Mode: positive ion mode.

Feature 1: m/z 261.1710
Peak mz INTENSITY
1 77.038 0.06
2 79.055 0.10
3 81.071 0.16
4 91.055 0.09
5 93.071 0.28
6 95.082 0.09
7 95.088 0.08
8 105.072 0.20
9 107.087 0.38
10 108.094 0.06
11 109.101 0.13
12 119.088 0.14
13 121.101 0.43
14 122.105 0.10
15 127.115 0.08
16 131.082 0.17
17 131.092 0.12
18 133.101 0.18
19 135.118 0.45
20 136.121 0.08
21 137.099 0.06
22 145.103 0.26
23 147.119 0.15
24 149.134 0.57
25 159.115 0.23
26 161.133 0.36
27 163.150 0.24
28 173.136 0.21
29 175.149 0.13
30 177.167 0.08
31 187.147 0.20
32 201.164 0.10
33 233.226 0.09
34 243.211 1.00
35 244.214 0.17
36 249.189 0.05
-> Fragments with one fitting formula: 109.101 C8H13+. RT = 382 s

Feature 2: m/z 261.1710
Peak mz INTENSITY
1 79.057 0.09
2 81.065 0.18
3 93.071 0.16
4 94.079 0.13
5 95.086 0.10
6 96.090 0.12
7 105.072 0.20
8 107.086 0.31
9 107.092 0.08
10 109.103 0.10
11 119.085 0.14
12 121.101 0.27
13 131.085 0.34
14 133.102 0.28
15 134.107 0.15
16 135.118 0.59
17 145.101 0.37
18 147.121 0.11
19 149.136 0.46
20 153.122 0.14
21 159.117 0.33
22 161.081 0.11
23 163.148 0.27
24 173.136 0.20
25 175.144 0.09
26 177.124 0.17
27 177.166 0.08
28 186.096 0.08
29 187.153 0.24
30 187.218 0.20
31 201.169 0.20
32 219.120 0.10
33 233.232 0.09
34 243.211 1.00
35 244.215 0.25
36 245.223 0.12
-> Fragments with one fitting formula: 95.086 C7H11+. RT = 382 s

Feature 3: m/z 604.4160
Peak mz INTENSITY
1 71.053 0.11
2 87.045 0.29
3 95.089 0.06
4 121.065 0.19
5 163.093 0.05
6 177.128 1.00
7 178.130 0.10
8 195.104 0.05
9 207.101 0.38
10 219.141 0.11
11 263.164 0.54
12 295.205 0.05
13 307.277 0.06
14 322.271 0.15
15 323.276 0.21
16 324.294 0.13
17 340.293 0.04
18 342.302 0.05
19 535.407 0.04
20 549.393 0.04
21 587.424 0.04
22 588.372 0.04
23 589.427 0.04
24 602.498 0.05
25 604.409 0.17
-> Fragments with one fitting formula: 121.065 C8H9O+, 87.045 C4H7O2+. RT = 382 s

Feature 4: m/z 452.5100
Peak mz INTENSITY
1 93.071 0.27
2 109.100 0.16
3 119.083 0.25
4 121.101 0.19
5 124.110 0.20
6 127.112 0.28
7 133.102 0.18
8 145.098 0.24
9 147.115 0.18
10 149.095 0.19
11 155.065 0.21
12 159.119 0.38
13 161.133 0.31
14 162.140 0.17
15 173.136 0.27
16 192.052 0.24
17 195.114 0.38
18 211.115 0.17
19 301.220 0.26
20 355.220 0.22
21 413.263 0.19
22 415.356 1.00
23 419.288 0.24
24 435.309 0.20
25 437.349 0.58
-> Fragments with one fitting formula: 161.133 C12H17+, 145.098 C6H13N2O2+, 127.112 C8H15O+, 121.101 C9H13+. RT = 383 s

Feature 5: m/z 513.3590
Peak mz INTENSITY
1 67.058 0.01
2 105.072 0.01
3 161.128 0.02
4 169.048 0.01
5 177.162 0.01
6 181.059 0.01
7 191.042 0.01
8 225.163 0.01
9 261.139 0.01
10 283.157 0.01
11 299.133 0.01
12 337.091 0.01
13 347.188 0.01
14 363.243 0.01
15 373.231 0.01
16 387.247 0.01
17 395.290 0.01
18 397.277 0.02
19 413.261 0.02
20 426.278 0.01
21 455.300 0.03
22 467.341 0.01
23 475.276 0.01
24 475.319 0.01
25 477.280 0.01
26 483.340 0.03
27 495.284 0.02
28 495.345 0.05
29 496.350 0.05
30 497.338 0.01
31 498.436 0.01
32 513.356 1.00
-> Ion formula probably C32H49O5+. A better scan would help confirm this. RT = 383 s

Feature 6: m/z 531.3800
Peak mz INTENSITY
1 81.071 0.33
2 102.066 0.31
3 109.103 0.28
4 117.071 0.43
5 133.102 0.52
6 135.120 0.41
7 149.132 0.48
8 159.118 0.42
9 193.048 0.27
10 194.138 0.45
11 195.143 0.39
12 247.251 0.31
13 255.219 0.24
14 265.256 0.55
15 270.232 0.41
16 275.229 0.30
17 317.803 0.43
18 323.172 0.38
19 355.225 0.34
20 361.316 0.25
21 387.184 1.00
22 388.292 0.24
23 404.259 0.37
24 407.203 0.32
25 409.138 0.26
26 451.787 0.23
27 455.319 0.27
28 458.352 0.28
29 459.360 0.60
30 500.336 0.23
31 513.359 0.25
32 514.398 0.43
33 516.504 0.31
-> Fragments with one fitting formula: 149.132 C11H17+, 133.102 C10H13+, 102.066 C3H8N3O+. RT = 384 s

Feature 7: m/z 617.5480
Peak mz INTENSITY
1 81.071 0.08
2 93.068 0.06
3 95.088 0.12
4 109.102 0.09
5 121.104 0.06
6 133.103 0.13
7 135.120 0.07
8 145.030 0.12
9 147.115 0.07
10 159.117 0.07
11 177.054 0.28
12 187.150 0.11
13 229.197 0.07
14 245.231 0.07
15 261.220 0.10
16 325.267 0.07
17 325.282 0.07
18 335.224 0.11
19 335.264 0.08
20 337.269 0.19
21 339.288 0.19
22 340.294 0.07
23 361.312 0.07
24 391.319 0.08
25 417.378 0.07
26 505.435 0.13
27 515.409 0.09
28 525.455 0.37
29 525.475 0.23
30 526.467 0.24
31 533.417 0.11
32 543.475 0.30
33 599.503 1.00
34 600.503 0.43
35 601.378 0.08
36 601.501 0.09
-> Fragments with one fitting formula: 159.117 C12H15+, 81.071 C6H9+. RT = 384 s

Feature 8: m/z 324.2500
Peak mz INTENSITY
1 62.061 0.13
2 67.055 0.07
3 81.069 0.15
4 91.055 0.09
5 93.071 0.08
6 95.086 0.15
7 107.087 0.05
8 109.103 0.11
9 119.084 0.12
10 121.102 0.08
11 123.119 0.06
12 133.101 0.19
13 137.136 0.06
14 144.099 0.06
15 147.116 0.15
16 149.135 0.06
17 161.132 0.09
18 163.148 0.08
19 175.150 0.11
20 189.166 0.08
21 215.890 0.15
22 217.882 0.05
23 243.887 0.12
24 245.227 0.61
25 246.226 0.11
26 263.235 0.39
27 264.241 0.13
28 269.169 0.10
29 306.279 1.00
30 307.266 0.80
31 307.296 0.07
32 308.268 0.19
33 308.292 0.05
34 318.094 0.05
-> Fragments with one fitting formula: 121.102 C9H13+, 95.086 C7H11+, 91.055 C7H7+, 81.069 C6H9+, 67.055 C5H7+. RT = 385 s

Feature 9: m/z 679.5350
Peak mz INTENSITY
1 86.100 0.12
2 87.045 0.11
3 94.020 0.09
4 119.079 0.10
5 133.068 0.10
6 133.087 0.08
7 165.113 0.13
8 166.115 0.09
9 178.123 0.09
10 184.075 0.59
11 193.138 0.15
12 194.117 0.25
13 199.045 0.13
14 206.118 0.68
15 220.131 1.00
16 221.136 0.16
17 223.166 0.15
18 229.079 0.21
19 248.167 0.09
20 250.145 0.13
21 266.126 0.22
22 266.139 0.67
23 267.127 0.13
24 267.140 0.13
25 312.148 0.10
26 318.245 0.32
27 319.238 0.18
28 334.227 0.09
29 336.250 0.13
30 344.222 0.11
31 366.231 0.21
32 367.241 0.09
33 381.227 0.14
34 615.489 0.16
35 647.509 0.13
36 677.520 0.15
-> Losses from the precursor: CH4O to 647.509. Fragments with one fitting formula: 87.045 C4H7O2+. RT = 386 s

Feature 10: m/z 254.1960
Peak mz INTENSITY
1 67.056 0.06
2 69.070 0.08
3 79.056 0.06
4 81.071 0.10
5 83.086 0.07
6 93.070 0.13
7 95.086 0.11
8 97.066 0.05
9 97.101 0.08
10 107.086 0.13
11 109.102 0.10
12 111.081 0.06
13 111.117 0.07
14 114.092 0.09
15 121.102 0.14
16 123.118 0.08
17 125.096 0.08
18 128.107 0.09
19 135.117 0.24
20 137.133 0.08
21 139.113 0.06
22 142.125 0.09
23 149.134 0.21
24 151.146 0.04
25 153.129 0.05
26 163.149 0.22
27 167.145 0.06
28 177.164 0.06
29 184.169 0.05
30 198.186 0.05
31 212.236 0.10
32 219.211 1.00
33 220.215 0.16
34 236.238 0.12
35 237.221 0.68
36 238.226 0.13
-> Fragments with one fitting formula: 163.149 C12H19+, 137.133 C10H17+, 135.117 C10H15+, 123.118 C9H15+, 121.102 C9H13+, 111.117 C8H15+, 109.102 C8H13+, 81.071 C6H9+, 69.070 C5H9+. RT = 388 s

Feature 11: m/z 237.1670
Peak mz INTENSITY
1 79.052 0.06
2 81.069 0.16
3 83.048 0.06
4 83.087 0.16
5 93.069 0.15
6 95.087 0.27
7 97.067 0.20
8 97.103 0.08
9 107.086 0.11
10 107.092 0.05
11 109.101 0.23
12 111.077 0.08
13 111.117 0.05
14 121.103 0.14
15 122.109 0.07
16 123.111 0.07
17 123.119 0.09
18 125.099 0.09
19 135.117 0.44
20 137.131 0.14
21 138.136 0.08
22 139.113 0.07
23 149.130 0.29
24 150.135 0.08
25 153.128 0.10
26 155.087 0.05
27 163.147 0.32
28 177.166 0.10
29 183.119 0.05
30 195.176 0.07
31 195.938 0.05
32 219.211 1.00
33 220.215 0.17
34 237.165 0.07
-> Fragments with one fitting formula: 135.117 C10H15+, 111.117 C8H15+, 109.101 C8H13+, 107.086 C8H11+, 81.069 C6H9+. RT = 388 s

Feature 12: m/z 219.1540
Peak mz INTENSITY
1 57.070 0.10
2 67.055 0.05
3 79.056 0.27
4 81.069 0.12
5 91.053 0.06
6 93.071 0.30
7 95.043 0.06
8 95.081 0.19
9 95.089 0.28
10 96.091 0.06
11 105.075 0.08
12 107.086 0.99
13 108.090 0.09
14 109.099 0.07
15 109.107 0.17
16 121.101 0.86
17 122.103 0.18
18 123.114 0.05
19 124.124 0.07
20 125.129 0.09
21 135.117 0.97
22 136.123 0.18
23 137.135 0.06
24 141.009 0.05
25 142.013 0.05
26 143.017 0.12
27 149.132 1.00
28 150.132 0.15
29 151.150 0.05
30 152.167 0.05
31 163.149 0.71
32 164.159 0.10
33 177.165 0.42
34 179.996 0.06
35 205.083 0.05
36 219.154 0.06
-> Fragments with one fitting formula: 57.070 C4H9+. RT = 388 s

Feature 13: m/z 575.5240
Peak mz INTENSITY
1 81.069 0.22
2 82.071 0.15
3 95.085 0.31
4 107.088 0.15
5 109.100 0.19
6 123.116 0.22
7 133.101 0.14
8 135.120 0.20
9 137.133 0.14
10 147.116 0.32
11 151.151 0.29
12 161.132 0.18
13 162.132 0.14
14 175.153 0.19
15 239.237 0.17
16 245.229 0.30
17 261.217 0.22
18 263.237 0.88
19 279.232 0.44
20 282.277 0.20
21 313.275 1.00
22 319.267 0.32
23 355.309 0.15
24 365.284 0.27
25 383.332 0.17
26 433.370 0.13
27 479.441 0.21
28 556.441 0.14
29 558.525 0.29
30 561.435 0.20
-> Tentative formulas, best first: C34H71O6+ 0.10. Fragments with one fitting formula: 137.133 C10H17+, 133.101 C10H13+, 123.116 C9H15+, 81.069 C6H9+. RT = 388 s

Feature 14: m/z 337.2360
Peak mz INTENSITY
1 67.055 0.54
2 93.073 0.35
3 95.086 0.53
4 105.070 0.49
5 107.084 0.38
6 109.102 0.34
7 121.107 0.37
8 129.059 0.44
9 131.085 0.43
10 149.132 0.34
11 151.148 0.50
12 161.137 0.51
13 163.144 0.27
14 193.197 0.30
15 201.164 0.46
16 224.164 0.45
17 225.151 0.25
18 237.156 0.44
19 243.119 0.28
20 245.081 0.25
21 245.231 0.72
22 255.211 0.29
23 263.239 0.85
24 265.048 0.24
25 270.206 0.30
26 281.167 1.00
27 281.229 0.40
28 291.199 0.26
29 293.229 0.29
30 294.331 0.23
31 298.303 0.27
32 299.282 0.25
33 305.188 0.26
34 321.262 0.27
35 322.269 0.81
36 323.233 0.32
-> Ion formula probably C18H34NaO4+. RT = 389 s

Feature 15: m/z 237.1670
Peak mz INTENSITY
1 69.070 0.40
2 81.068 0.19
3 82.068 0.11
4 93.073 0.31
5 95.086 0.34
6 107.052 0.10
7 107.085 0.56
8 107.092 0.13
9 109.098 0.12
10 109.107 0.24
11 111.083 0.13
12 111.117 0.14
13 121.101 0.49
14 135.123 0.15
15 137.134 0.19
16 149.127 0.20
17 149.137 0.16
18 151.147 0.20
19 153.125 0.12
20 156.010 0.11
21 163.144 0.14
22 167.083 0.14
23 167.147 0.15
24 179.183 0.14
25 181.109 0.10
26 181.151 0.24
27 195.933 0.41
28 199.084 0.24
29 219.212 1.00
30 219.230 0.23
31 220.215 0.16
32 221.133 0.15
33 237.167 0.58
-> Fragments with one fitting formula: 163.144 C7H19N2O2+, 121.101 C9H13+, 111.117 C8H15+, 107.085 C8H11+, 95.086 C7H11+, 69.070 C5H9+. RT = 389 s

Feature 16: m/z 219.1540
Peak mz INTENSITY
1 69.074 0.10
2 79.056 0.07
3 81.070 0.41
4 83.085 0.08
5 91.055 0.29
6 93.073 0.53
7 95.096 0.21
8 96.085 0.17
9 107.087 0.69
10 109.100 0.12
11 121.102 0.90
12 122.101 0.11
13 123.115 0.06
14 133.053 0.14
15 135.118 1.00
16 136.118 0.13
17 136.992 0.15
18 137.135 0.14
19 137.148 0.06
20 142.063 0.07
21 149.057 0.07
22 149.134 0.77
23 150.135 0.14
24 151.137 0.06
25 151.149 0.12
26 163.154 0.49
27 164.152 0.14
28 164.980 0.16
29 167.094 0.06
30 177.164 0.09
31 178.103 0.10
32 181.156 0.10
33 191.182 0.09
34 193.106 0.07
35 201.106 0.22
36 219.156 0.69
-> Fragments with one fitting formula: 83.085 C6H11+. RT = 389 s

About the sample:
Species: Lecanicillium psalliotae
Mass spectrometer: Xevo TQ MS
Study design: Pure cultures of the hyperparasitic fungus Lecanicillium psalliotae were grown on different solid substrates (oats, brown rice, white rice, coffee) to compare their metabolite profiles. Runs include blanks and a pooled QC.
Strain: H35
Medium: brown rice
Dataset: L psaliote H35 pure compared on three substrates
